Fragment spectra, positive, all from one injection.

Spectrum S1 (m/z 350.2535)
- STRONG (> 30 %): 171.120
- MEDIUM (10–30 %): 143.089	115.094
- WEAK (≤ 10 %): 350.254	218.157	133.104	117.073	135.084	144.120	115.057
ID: Tentative formulas, best first: C21H36NOS+ (score 0.36, explains 82%). RT = 7.1 min

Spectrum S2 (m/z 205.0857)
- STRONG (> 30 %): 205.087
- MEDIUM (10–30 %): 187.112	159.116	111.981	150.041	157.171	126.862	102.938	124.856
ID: Tentative composition C12H13O3+. A better scan would help confirm this. RT = 4.1 min

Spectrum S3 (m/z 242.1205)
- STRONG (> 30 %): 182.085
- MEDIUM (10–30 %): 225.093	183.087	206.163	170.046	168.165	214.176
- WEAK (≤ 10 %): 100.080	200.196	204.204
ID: Precursor loses NH3 to 225.093. RT = 5.7 min

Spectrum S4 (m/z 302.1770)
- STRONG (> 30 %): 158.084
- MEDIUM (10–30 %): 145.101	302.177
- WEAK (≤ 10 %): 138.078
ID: Ion C16H21FN5+, likely [M+H]+ of C16H20FN5; structure open. RT = 4.3 min.
Ranked candidates for C16H20FN5 [M+H]+: 31% Indaziflam, Cc1ccc2c(c1)C(Nc1nc(N)nc(C(C)F)n1)C(C)C2; 69% other
Fragment ions: 138.078 C5H8N5+; 145.101 C11H13+; 158.084 C5H9FN5+; 302.177 precursor

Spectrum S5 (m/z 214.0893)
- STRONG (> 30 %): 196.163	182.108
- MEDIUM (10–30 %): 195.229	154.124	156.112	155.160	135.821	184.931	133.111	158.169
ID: Tentative composition C10H16NO2S+. A better scan would help confirm this. Much of the strong signal is not assigned to this ion. RT = 2.5 min

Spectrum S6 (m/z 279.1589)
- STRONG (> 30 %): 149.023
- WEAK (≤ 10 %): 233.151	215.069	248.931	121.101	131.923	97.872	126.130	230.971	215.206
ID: Ion C16H23O4+, likely [M+H]+ of C16H22O4; structure open. Class: Benzene and substituted derivatives. RT = 2.6 min.
Ranked candidates for C16H22O4 [M+H]+: 30% Dibutyl phthalate, CCCCOC(=O)c1ccccc1C(=O)OCCCC; 17% MEHP, CCCCC(CC)COC(=O)c1ccccc1C(=O)O; 13% Diisobutyl phthalate, CC(C)COC(=O)c1ccccc1C(=O)OCC(C)C; 6% Octyl hydrogen phthalate, CCCCCCCCOC(=O)c1ccccc1C(=O)O; 34% other
Fragment ions: 149.023 C8H5O3+

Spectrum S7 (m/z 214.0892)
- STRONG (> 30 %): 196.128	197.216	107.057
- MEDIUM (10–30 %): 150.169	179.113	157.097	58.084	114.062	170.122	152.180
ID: Tentative composition C10H16NO2S+. A better scan would help confirm this. Much of the strong signal is not assigned to this ion. RT = 1.8 min

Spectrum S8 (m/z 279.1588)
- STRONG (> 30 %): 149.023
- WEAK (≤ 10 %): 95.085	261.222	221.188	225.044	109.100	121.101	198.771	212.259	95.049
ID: [M+H]+ of C16H22O4; a weak lead is Dibutyl phthalate, CCCCOC(=O)c1ccccc1C(=O)OCCCC or something close to it. RT = 0.9 min.
Ranked candidates for C16H22O4 [M+H]+: 51% Dibutyl phthalate, CCCCOC(=O)c1ccccc1C(=O)OCCCC; 7% Diisobutyl phthalate, CC(C)COC(=O)c1ccccc1C(=O)OCC(C)C; 5% MEHP, CCCCC(CC)COC(=O)c1ccccc1C(=O)O; 37% other
Fragment ions: 95.085 C7H11+; 149.023 C8H5O3+

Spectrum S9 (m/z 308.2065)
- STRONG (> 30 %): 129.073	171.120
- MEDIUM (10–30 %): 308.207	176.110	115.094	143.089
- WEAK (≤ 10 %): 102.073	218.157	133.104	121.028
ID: Tentative formulas, best first: C18H30NOS+ (score 0.31, explains 78%). RT = 6.6 min

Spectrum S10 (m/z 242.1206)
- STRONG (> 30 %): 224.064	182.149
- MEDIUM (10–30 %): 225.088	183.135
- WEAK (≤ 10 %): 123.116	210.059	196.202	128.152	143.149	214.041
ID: Tentative composition C12H20NO2S+. A better scan would help confirm this. Much of the strong signal is not assigned to this ion. RT = 2.3 min

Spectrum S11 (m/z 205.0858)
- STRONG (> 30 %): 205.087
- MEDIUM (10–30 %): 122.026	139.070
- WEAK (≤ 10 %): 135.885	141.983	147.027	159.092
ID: Tentative composition C12H13O3+. A better scan would help confirm this. RT = 1.7 min

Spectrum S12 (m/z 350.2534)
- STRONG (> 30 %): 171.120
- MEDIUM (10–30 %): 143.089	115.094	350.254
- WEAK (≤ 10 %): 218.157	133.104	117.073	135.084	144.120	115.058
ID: Tentative formulas, best first: C21H36NOS+ (score 0.49, explains 82%). RT = 6.3 min

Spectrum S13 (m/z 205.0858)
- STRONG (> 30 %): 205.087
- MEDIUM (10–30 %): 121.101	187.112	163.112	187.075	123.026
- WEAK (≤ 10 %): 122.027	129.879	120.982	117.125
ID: Tentative composition C12H13O3+. A better scan would help confirm this. RT = 3.0 min

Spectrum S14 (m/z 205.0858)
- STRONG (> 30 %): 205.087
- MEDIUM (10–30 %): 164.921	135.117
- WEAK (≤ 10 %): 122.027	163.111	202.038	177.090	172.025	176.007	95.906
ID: Tentative composition C12H13O3+. A better scan would help confirm this. RT = 2.3 min

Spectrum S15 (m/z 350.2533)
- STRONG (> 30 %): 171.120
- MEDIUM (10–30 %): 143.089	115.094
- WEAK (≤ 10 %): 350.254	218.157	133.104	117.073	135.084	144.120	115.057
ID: Tentative formulas, best first: C21H36NOS+ (score 0.51, explains 82%). The first would be C21H35NOS as [M+H]+. Under C21H36NOS+: main product ions: 218.157 C11H24NOS+, 171.120 C10H19S+, 143.089 C8H15S+, 133.104 C7H17S+, 117.073 C6H13S+. RT = 7.7 min

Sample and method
MS platform: LTQ Velos ETD
Run details: method: lipidomics LC-MS/MS positive mode; run type: blank
Study: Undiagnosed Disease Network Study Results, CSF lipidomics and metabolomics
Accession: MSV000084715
